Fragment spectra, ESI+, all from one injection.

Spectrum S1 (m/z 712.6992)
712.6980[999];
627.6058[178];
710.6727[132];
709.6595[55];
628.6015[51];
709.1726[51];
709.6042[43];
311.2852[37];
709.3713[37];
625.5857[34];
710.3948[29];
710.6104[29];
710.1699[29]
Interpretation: Tentative composition C48H90NO2+. A better scan would help confirm this. RT = 6.2 min

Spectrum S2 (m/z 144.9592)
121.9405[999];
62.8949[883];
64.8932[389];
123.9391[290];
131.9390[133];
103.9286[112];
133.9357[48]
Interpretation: Reads as inorganic or metal-containing ion. (p = 0.80). RT = 7.7 min

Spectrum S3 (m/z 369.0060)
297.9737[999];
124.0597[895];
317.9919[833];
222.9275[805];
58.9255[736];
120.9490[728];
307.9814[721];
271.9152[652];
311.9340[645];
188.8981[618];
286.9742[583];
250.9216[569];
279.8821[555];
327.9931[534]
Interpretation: Reads as inorganic or metal-containing ion. (p = 0.65). RT = 10.0 min

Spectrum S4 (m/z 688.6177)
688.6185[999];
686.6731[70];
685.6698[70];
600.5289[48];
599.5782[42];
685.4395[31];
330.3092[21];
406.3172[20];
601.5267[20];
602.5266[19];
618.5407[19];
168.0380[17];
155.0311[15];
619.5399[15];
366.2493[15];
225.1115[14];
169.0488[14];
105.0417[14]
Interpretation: Reads as inorganic or metal-containing ion. A better scan would help confirm this. (p = 0.54). RT = 6.1 min

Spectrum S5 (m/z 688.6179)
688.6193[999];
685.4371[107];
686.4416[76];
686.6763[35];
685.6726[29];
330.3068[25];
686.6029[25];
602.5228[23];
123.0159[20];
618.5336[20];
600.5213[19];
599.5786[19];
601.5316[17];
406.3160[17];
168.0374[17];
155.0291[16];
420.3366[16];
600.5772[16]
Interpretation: Reads as inorganic or metal-containing ion. A better scan would help confirm this. (p = 0.78). RT = 7.9 min

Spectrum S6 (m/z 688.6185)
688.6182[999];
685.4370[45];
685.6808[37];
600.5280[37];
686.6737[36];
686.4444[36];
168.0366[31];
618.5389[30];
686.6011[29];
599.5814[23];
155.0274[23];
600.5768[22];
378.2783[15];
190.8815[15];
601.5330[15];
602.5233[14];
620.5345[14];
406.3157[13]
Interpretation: Reads as inorganic or metal-containing ion. A better scan would help confirm this. (p = 0.78). RT = 7.3 min

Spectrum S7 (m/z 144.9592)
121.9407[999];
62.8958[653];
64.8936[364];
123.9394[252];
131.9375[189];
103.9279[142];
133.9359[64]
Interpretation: Reads as inorganic or metal-containing ion. (p = 0.80). RT = 9.4 min

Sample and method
MS platform: impact HD
Study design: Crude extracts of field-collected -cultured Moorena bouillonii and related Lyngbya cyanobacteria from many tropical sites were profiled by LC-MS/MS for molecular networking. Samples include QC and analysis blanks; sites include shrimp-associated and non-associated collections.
Run details: run type: pooled QC
Title: Moorena bouillonii extracts
